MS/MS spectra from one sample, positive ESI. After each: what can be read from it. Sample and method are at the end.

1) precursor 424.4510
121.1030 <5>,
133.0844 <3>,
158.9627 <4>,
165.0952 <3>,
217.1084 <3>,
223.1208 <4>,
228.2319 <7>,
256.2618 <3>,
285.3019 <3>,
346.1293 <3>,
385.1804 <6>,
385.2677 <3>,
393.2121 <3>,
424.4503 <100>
Ion formula probably C28H58NO+. This scan alone may not settle the call. It comes off at 9.9 min.

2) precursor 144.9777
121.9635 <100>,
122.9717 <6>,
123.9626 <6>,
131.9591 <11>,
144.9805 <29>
Reads as inorganic or metal-containing ion. It comes off at 10.0 min.

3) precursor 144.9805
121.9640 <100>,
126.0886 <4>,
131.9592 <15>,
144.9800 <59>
Reads as inorganic or metal-containing ion. It comes off at 10.1 min.

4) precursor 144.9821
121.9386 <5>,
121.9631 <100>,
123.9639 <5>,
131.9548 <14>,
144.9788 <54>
Reads as inorganic or metal-containing ion. It comes off at 10.2 min.

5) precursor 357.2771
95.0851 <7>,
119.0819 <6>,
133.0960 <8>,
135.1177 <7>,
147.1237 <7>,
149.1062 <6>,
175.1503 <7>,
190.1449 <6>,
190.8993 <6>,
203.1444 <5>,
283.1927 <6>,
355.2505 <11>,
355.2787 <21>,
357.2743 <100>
Fragments with one fitting formula: 149.1062 C9H13N2+, 147.1237 C5H15N4O+, 133.0960 C5H13N2O2+, 95.0851 C7H11+. No confident formula. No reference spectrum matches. It comes off at 10.2 min.

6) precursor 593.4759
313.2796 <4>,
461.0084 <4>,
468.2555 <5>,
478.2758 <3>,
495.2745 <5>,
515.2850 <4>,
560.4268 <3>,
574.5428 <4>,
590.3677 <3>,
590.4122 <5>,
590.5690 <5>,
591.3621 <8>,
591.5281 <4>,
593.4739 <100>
Ion formula probably C36H65O6+. This scan alone may not settle the call. It comes off at 10.3 min.

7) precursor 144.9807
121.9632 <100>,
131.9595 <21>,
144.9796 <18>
Reads as inorganic or metal-containing ion. It comes off at 10.4 min.

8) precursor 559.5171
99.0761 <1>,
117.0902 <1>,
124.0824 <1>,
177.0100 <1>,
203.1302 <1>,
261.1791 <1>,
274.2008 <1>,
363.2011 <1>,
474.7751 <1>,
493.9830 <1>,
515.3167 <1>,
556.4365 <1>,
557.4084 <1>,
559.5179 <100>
Ion formula probably C34H68N2NaO2+. Another ion of the same compound would help confirm this. It comes off at 10.4 min.

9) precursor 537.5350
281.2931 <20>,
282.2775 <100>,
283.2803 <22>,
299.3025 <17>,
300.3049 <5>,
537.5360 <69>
Tentatively N-[2-(hexadecanoylamino)ethyl]hexadecanamide, CCCCCCCCCCCCCCCC(=O)NCCNC(=O)CCCCCCCCCCCCCCC or a related isomer (C34H68N2O2, [M+H]+). Class: Fatty Acyls. This scan alone may not settle the call. It comes off at 10.4 min.
Assigned peaks: 537.5360 C34H69N2O2+ (precursor); 282.2775 C18H36NO+; 281.2931 C18H37N2+
Chance of each structure for C34H68N2O2 [M+H]+: N-[2-(hexadecanoylamino)ethyl]hexadecanamide, CCCCCCCCCCCCCCCC(=O)NCCNC(=O)CCCCCCCCCCCCCCC: 63%; not listed: 37%

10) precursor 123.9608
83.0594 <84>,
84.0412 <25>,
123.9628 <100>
Reads as inorganic or metal-containing ion. This scan alone may not settle the call. It comes off at 10.4 min.

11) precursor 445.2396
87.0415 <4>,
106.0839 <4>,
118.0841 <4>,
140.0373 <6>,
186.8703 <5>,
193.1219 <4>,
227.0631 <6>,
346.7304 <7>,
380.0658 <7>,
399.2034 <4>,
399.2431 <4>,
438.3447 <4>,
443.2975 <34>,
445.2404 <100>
Ion formula C27H30FN4O+; adduct and structure open. This scan alone may not settle the call. It comes off at 10.5 min.

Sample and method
Species: Homo sapiens
MS platform: maXis impact HD
Run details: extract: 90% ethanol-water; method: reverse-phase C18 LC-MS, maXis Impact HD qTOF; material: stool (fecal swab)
Title: American Gut Phase 1 - Metabolomics
